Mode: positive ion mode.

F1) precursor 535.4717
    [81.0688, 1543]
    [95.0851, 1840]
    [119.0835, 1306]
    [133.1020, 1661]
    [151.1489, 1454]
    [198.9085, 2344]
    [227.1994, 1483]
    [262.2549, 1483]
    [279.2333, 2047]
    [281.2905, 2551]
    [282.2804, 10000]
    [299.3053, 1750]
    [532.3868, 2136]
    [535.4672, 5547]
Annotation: Fragments with one fitting formula: 151.1489 C11H19+, 133.1020 C10H13+, 95.0851 C7H11+. RT = 9.1 min

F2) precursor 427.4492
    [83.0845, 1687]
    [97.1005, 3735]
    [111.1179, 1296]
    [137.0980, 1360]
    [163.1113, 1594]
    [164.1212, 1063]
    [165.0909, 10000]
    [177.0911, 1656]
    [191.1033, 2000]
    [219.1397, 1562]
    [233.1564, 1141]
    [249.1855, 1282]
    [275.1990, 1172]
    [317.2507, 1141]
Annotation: Candidate ion formulas, none certain: C28H59O2+ (score 0.35, explains 43%). Fragments with one fitting formula: 97.1005 C7H13+, 83.0845 C6H11+. RT = 9.6 min

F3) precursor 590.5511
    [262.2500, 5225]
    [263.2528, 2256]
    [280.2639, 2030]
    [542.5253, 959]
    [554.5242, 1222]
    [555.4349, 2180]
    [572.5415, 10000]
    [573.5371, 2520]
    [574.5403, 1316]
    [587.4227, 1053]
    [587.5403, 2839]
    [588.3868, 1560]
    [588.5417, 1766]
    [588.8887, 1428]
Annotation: Tentative composition C38H72NO3+. Much of the strong signal is not assigned to this ion. RT = 10.2 min

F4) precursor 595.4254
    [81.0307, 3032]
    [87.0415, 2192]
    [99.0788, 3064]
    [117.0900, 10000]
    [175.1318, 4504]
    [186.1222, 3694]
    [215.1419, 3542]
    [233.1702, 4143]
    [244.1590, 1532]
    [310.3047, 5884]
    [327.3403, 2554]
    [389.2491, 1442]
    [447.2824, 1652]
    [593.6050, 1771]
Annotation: Unassigned. RT = 9.3 min

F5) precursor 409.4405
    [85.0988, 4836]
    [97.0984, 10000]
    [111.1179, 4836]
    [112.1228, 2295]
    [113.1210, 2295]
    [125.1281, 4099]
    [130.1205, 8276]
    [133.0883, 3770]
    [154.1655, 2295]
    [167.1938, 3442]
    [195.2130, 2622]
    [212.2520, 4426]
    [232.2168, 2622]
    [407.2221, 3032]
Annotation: Tentative composition C28H57O+. Much of the strong signal is not assigned to this ion. RT = 9.6 min

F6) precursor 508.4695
    [117.0682, 735]
    [125.9660, 1008]
    [135.1215, 883]
    [215.1734, 735]
    [228.2360, 1008]
    [256.2638, 1261] (C16H34NO+)
    [262.2520, 10000] (C18H32N+)
    [263.2548, 1786]
    [264.2632, 988]
    [280.2628, 1638] (C18H34NO+)
    [283.1768, 1135]
    [490.4619, 8110] (C32H60NO2+ (H2O lost))
    [491.4637, 2751]
    [492.4809, 1807]
Annotation: Likely formula C32H61NO3 ([M+H]+, ion C32H62NO3+). Confidence 0.75. RT = 9.0 min

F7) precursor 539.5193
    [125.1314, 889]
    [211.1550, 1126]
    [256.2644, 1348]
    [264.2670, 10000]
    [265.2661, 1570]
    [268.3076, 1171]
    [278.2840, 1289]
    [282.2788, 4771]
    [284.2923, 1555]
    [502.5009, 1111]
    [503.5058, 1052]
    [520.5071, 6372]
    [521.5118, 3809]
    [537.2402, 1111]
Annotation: Tentative composition C34H68NO3+. What was isolated is the M+1 isotope of that ion. Confidence 0.50. RT = 9.9 min

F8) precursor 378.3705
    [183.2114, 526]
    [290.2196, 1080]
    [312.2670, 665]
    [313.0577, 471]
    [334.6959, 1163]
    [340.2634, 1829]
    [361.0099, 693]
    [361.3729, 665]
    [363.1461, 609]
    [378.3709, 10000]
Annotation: Tentative composition C25H48NO+. A better scan would help confirm this. RT = 9.4 min

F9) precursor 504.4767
    [89.0620, 875]
    [95.0826, 518]
    [117.0890, 535]
    [137.1057, 924]
    [142.0806, 486]
    [250.2505, 2236]
    [262.2527, 10000] (C18H32N+)
    [263.2521, 1588]
    [273.1471, 518]
    [280.2650, 2642] (C18H34NO+)
    [474.4672, 486] (C32H60NO+ (CH2O lost))
    [486.4627, 908]
    [502.3375, 956]
    [504.4768, 5996] (C33H62NO2+ precursor)
Annotation: Tentative composition C33H62NO2+. Likely class: Fatty Acyls. Confidence 0.83. RT = 9.2 min

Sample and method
Organism: Homo sapiens
Instrument: maXis impact HD
Preparation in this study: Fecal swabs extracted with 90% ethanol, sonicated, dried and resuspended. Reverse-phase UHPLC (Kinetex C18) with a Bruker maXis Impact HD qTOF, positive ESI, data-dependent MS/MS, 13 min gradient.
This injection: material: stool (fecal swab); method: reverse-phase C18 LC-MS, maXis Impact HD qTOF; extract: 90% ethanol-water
Dataset: American Gut Phase 1 - Metabolomics
Keywords: human, stool, fecal, metabolome
